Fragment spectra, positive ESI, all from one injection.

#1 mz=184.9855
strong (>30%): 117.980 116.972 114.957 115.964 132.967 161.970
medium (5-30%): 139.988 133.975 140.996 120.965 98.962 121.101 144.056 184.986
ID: Reads as inorganic or metal-containing ion. Elutes at 12.8 min.

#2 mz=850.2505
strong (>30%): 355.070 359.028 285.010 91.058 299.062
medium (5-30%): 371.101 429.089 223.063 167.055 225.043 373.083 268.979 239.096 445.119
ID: Reads as siloxane background ion. Elutes at 12.8 min.

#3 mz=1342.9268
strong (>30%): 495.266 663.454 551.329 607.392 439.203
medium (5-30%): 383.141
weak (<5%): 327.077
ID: Composition C84H130NO8P2+; not identified further. Another ion of the same compound would help confirm this. Much of the strong signal is not assigned to this ion. Elutes at 13.0 min.

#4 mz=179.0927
strong (>30%): 137.082 [C6H9N4+ (loss of C2H2O)]
medium (5-30%): 95.061 [C5H7N2+ (loss of C3H4N2O)] 179.093 [C8H11N4O+ (precursor)] 138.103 136.087 [C7H10N3+ (loss of HNCO)] 162.102 97.076 [C5H9N2+ (loss of C3H2N2O)] 110.072 [C5H8N3+ (loss of C3H3NO)] 120.056 [C6H6N3+ (loss of C2H5NO)] 138.066 [C6H8N3O+ (loss of C2H3N)] 121.076 [C7H9N2+ (loss of CH2N2O)] 111.092 [C6H11N2+ (loss of C2N2O)]
weak (<5%): 96.056 [C4H6N3+ (loss of C4H5NO)] 161.082 [C8H9N4+ (loss of H2O)]
ID: Ion C8H11N4O+, likely [M+H]+ of C8H10N4O; structure open. Elutes at 12.8 min.

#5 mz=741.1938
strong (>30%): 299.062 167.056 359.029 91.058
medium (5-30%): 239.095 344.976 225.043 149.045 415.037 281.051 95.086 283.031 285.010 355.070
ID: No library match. No confident formula. Small ions: 149.045 C5H9O5+, 95.086 C7H11+. Elutes at 12.6 min.

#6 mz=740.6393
strong (>30%): 467.373 [C28H51O5+] 95.086 [C7H11+] 109.102 [C8H13+] 453.358 [C27H49O5+]
medium (5-30%): 551.504 [C35H67O4+] 565.519 [C36H69O4+] 81.070 [C6H9+] 439.342 [C26H47O5+] 85.102 [C6H13+] 83.086 [C6H11+] 97.102 [C7H13+] 173.117 [C9H17O3+] 123.117 [C9H15+] 481.389 [C29H53O5+]
ID: Best ion formula, uncertain: C44H86NO7+. Elutes at 13.0 min.

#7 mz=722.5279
strong (>30%): 705.501 [C45H70O4P+ (loss of NH3)] 327.078 [C18H16O4P+] 579.360 [C36H52O4P+]
medium (5-30%): 453.219 [C27H34O4P+] 85.102 [C6H13+] 495.267 [C30H40O4P+] 607.391 [C38H56O4P+] 439.203 [C26H32O4P+]
weak (<5%): 551.327 383.141 579.275 109.102 123.081 81.071
ID: Best ion formula, uncertain: C45H73NO4P+. Elutes at 13.0 min.
Candidates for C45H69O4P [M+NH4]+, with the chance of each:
- tris(4-nonylphenyl) phosphate, CCCCCCCCCc1ccc(OP(=O)(Oc2ccc(CCCCCCCCC)cc2)Oc2ccc(CCCCCCCCC)cc2)cc1: 0.20
- tris(2-nonylphenyl) phosphate, CCCCCCCCCc1ccccc1OP(=O)(Oc1ccccc1CCCCCCCCC)Oc1ccccc1CCCCCCCCC: 0.05
- (3-nonylphenyl) bis(4-nonylphenyl) phosphate, CCCCCCCCCc1ccc(OP(=O)(Oc2ccc(CCCCCCCCC)cc2)Oc2cccc(CCCCCCCCC)c2)cc1: 0.03
- CC(C)CCCCCCc1ccc(OP(=O)(Oc2ccc(CCCCCCC(C)C)cc2)Oc2ccc(CCCCCCC(C)C)cc2)cc1 (in silico): 0.03
- something else: 0.69

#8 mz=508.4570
strong (>30%): 89.060 133.086
medium (5-30%): 491.431 [C28H59O6+ (loss of NH3)] 239.149 [C10H23O6+] 85.102 [C6H13+] 177.113 97.102 [C7H13+] 97.065 [C6H9O+] 151.097 [C6H15O4+]
weak (<5%): 111.117 [C8H15+] 195.123 123.081 83.086 341.342
ID: Tentatively 2-[2-[2-[2-(2-octadecoxyethoxy)ethoxy]ethoxy]ethoxy]ethanol, CCCCCCCCCCCCCCCCCCOCCOCCOCCOCCOCCO or a related isomer (C28H58O6, [M+NH4]+). Elutes at 12.6 min.
Candidates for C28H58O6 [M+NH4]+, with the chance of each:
- 2-[2-[2-[2-(2-octadecoxyethoxy)ethoxy]ethoxy]ethoxy]ethanol, CCCCCCCCCCCCCCCCCCOCCOCCOCCOCCOCCO: 0.59
- something else: 0.41

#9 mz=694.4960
strong (>30%): 537.313 [C33H46O4P+] 607.391 [C38H56O4P+ (loss of C5H13N)] 467.235 [C28H36O4P+] 397.156 [C23H26O4P+] 327.078 [C18H16O4P+] 677.470 [C43H66O4P+ (loss of NH3)]
weak (<5%): 251.048 [C12H12O4P+] 95.086 109.102
ID: Best ion formula, uncertain: C43H69NO4P+. Elutes at 12.5 min.

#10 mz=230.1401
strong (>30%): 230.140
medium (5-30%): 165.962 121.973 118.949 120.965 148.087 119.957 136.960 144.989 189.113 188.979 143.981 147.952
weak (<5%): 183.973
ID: Best ion formula, uncertain: C12H16N5+. This spectrum alone may not be enough to confirm it. Elutes at 13.1 min.

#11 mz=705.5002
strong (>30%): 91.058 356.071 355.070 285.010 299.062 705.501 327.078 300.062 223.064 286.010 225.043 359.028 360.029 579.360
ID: Best ion formula, uncertain: C45H70O4P+. This scan alone may not settle the call. Much of the strong signal is not assigned to this ion. Elutes at 12.8 min.

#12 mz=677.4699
strong (>30%): 537.313 [C33H46O4P+] 467.235 [C28H36O4P+] 327.078 [C18H16O4P+] 397.156 [C23H26O4P+] 607.391 [C38H56O4P+ (loss of C5H10)]
medium (5-30%): 677.468 [C43H66O4P+ (precursor)] 339.345 251.046 [C12H12O4P+]
weak (<5%): 205.159 [C14H21O+] 340.349 338.342 83.086 97.102 417.219
ID: Best ion formula, uncertain: C43H66O4P+. Elutes at 12.6 min.
Candidates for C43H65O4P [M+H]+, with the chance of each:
- CCC(C)(C)c1ccc(OP(=O)(Oc2ccc(C(C)(C)CC)cc2C(C)(C)CC)Oc2ccc(C(C)(C)CC)cc2C(C)(C)CC)cc1 (in silico): 0.17
- something else: 0.83

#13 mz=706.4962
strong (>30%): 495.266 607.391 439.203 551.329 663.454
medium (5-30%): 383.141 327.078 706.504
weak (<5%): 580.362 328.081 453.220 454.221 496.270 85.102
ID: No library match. Tentative formulas, best first: C44H69NO4P+ (score 0.16, explains 82%). Elutes at 12.9 min.

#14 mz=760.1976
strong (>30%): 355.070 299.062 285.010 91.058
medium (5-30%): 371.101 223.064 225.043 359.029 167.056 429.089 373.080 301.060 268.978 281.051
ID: Reads as siloxane background ion. Elutes at 12.8 min.

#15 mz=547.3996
strong (>30%): 305.138 [C17H21O5+] 193.013 [C9H5O5+]
medium (5-30%): 113.133 [C8H17+] 89.060 346.165
weak (<5%): 133.086 323.151 123.081 210.186 109.102 81.071 95.086 121.102 85.077
ID: Ion C33H55O6+, likely [M+H]+ of C33H54O6; structure open. Class: Benzene and substituted derivatives. Elutes at 13.1 min.
Candidates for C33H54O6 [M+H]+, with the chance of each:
- Tris(2-ethylhexyl)trimellitate, CCCCC(CC)COC(=O)c1ccc(C(=O)OCC(CC)CCCC)c(C(=O)OCC(CC)CCCC)c1: 0.30
- trioctyl benzene-1,2,4-tricarboxylate, CCCCCCCCOC(=O)c1ccc(C(=O)OCCCCCCCC)c(C(=O)OCCCCCCCC)c1: 0.15
- tris(6-methylheptyl) benzene-1,2,4-tricarboxylate, CC(C)CCCCCOC(=O)c1ccc(C(=O)OCCCCCC(C)C)c(C(=O)OCCCCCC(C)C)c1: 0.14
- something else: 0.41

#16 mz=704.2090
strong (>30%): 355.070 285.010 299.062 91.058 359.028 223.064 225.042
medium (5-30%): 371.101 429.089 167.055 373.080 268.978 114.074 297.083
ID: Reads as siloxane background ion. Elutes at 12.8 min.

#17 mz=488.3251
strong (>30%): 391.342 [C22H47O5+ (loss of H3NO3S)] 89.060 [C4H9O2+] 133.086 [C6H13O3+] 195.123 [C8H19O5+]
medium (5-30%): 85.102 [C6H13+] 177.112 [C8H17O4+] 107.071 [C4H11O3+] 151.097 [C6H15O4+]
weak (<5%): 285.279 [C18H37O2+] 97.102 [C7H13+] 83.086
ID: Likely CCCCCCCCCCCCCCOCCOCCOCCOCCOS(=O)(=O)O or a close isomer (C22H46O8S, [M+NH4]+). Elutes at 12.6 min.
Candidates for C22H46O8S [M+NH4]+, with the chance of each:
- CCCCCCCCCCCCCCOCCOCCOCCOCCOS(=O)(=O)O: 0.74
- something else: 0.26

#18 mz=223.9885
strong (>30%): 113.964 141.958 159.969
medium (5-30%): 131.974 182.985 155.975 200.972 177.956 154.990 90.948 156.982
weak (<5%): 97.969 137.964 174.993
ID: Reads as inorganic or metal-containing ion. Elutes at 13.1 min.

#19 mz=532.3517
strong (>30%): 435.368 [C24H51O6+ (loss of H3NO3S)] 89.060 [C4H9O2+] 133.086 [C6H13O3+]
medium (5-30%): 239.149 [C10H23O6+] 85.102 [C6H13+] 177.112 [C8H17O4+] 285.279 [C18H37O2+] 97.102 [C7H13+]
weak (<5%): 83.086 [C6H11+] 151.096 111.117 123.081 221.138 97.065
ID: Tentatively CCCCCCCCCCCCCCOCCOCCOCCOCCOCCOS(=O)(=O)O or a related isomer (C24H50O9S, [M+NH4]+). Class: Organic sulfuric acids and derivatives. Elutes at 12.8 min.
Candidates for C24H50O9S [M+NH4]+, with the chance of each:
- CCCCCCCCCCCCCCOCCOCCOCCOCCOCCOS(=O)(=O)O: 0.57
- something else: 0.43

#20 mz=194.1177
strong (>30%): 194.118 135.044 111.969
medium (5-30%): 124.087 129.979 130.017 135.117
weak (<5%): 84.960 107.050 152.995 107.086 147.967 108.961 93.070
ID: Composition C11H16NO2+; not identified further. Elutes at 13.1 min.

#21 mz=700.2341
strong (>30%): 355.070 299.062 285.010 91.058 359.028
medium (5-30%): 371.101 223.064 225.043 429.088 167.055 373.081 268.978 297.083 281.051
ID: Reads as siloxane background ion. Elutes at 12.7 min.

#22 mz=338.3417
strong (>30%): 338.342 [C22H44NO+ (precursor)] 97.102 [C7H13+] 83.086 [C6H11+] 321.315 [C22H41O+ (loss of NH3)] 95.086 [C7H11+] 303.304 [C22H39+ (loss of H2O + NH3)] 81.070 [C6H9+] 135.117 [C10H15+]
medium (5-30%): 111.117 [C8H15+] 109.102 [C8H13+] 121.101 149.133 [C11H17+] 114.092 [C6H12NO+] 100.076 [C5H10NO+]
ID: Ion C22H44NO+, likely [M+H]+ of C22H43NO; structure open. Class: Fatty Acyls. Elutes at 12.7 min.

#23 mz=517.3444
strong (>30%): 265.062 [C13H14O4P+] 517.344 [C31H50O4P+ (precursor)] 391.203 [C22H32O4P+]
medium (5-30%): 85.102 [C6H13+]
weak (<5%): 189.031
ID: Best ion formula, uncertain: C31H50O4P+. Elutes at 12.9 min.

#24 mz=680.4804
strong (>30%): 495.266 [C30H40O4P+] 439.203 [C26H32O4P+] 551.328 [C34H48O4P+] 607.391 [C38H56O4P+ (loss of C4H11N)] 663.453 [C42H64O4P+ (loss of NH3)]
medium (5-30%): 383.141 [C22H24O4P+] 327.078
ID: Tentatively Tris(2,4-di-tert-butylphenyl)phosphate, CC(C)(C)c1ccc(OP(=O)(Oc2ccc(C(C)(C)C)cc2C(C)(C)C)Oc2ccc(C(C)(C)C)cc2C(C)(C)C)c(C(C)(C)C)c1 (C42H63O4P, [M+NH4]+). Class: Organic phosphoric acids and derivatives. Elutes at 13.0 min.
Candidates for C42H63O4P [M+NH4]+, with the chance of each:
- Tris(2,4-di-tert-butylphenyl)phosphate, CC(C)(C)c1ccc(OP(=O)(Oc2ccc(C(C)(C)C)cc2C(C)(C)C)Oc2ccc(C(C)(C)C)cc2C(C)(C)C)c(C(C)(C)C)c1: 0.53
- something else: 0.47

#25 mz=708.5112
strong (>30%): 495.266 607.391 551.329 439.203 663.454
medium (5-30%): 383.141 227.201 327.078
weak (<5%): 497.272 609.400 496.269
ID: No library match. Tentative formulas, best first: C44H71NO4P+ (score 0.17, explains 89%). Precursor loses C2H7N to 663.454. Elutes at 13.0 min.

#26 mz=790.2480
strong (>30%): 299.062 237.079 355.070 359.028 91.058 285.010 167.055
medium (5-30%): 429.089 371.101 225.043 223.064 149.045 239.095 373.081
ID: Reads as siloxane background ion. Elutes at 12.7 min.

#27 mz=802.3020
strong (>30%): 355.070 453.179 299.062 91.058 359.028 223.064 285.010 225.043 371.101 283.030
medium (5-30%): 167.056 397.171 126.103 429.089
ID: Reads as siloxane background ion. Elutes at 12.6 min.

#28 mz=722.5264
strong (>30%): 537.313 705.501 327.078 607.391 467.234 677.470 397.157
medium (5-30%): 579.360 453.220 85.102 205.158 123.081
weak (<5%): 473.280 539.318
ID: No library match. Tentative formulas, best first: C47H68N3O3+ (score 0.38, explains 87%). Precursor loses NH3 to 705.501, C2H7N to 677.470. Small ions: 85.102 C6H13+. Elutes at 12.6 min.

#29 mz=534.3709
strong (>30%): 517.344 [C31H50O4P+ (loss of NH3)] 265.063 [C13H14O4P+] 391.203 [C22H32O4P+]
medium (5-30%): 85.102 [C6H13+] 89.060
weak (<5%): 95.086 97.065 123.081 109.102 133.087 437.375 435.368 99.045 121.102
ID: Best ion formula, uncertain: C31H53NO4P+. Class: Organic phosphoric acids and derivatives. Elutes at 12.9 min.

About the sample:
Species named by the depositors: Bacillariophyta
Mass spectrometer: Q Exactive
Preparation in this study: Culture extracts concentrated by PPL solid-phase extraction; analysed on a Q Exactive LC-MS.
Extract: PPL solid-phase extraction
Data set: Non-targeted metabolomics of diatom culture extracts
